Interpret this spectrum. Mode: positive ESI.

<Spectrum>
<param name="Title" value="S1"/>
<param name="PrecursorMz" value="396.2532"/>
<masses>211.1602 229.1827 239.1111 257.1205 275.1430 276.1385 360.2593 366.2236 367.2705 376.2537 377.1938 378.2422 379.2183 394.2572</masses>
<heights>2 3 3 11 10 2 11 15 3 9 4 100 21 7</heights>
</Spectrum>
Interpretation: Ion formula probably C25H34NO3+. Confidence 0.52. RT 394 s.
Peak assignments: m/z 378.2422 C25H32NO2+ (H2O lost)

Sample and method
Source: Fungi
Acquired on: amaZon X
Preparation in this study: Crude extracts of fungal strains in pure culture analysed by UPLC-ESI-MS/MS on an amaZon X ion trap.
This injection: method: UPLC-ESI-MS/MS, amaZon X; material: crude extract of pure fungal culture; setting: root endosphere isolate
Project: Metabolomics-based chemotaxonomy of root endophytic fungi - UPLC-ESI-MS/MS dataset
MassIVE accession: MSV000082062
